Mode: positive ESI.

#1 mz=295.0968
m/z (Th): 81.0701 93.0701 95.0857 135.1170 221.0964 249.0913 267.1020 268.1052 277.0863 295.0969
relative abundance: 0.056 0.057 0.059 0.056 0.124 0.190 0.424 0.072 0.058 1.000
annotation: [C6H9+] [C7H9+] - - [C16H13O+ loss of C2H2O3] [C17H13O2+ loss of CH2O2] [C17H15O3+ loss of CO] - [C18H13O3+ loss of H2O] [precursor]
Interpretation: The ion is C18H15O4+. A better scan would help confirm this. Retention time: 182 s.

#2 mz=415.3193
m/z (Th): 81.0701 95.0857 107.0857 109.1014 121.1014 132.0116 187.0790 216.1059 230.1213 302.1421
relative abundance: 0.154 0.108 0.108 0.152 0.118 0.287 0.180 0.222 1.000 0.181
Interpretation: Low-mass fragments fit 109.1014 C8H13+, 107.0857 C8H11+, 95.0857 C7H11+, 81.0701 C6H9+. Retention time: 227 s.

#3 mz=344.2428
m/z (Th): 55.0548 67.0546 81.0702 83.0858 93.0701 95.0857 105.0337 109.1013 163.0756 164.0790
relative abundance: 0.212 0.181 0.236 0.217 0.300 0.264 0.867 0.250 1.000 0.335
annotation: [C4H7+] [C5H7+] [C6H9+] [C6H11+] [C7H9+] [C7H11+] [C7H5O+] [C8H13+] [C10H11O2+ loss of C8H23NO3] -
Interpretation: Ion formula probably C18H34NO5+. Another ion of the same compound would help confirm this. Retention time: 229 s.

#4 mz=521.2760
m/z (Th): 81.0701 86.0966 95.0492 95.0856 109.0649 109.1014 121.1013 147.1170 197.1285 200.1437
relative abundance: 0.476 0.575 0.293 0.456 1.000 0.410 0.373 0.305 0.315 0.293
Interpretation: Candidate ion formulas, none certain: C29H37N4O5+ 0.21. Low-mass fragments fit 147.1170 C11H15+, 109.1014 C8H13+, 109.0649 C7H9O+, 95.0856 C7H11+, 95.0492 C6H7O+, 86.0966 C5H12N+, 81.0701 C6H9+. Retention time: 234 s.

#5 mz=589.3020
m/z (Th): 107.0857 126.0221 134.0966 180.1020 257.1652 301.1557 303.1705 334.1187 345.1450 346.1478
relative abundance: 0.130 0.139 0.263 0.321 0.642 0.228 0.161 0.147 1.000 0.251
annotation: [C8H11+] - [C9H12N+] [C10H14NO2+] [C16H21N2O+] [C17H21N2O3+] [C17H23N2O3+] [C19H16N3O3+] [C18H21N2O5+] -
Interpretation: Ion formula probably C33H41N4O6+. Another ion of the same compound would help confirm this. Retention time: 237 s.

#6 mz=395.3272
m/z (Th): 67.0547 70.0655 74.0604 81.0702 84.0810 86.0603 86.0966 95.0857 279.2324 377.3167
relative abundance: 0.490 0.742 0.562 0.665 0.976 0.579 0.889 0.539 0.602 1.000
annotation: [C5H7+] [C4H8N+] [C3H8NO+] [C6H9+] [C5H10N+] [C4H8NO+] [C5H12N+] [C7H11+] [C18H31O2+ loss of C5H12N2O] [C23H41N2O2+ loss of H2O]
Interpretation: Likely the lipid FA 20:3 amide of alanine (C23H39NO3, [M+NH4]+). Retention time: 238 s.

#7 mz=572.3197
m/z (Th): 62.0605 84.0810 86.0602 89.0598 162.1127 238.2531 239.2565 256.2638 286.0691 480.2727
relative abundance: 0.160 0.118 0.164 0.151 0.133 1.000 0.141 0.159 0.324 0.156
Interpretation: Candidate ion formulas, none certain: C25H51NO11P+ 0.37; C30H47NNaO8+ 0.08. Low-mass fragments fit 162.1127 C7H16NO3+, 89.0598 C4H9O2+, 86.0602 C4H8NO+, 84.0810 C5H10N+, 62.0605 C2H8NO+. Retention time: 279 s.

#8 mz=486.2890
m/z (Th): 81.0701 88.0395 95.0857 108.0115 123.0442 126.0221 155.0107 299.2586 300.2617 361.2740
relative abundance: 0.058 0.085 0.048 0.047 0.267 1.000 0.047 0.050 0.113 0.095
annotation: [C6H9+] [C3H6NO2+] [C7H11+] [C2H6NO2S+] [C7H7O2+] [C2H8NO3S+] - [C18H35O3+ loss of C7H9NO3S] - [C23H37O3+ loss of C2H7NO3S]
Interpretation: Ion formula probably C25H44NO6S+. Retention time: 281 s.

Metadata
Organism or sample type: Mus musculus
MS platform: Q Exactive
Study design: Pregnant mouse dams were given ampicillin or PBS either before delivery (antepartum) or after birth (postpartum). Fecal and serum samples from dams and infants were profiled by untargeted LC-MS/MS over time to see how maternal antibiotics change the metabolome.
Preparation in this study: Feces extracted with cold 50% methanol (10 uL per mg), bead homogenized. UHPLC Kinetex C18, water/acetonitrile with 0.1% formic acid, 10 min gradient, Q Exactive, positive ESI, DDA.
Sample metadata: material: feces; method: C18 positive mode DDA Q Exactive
Study: Maternal Infant Mouse Antibiotics
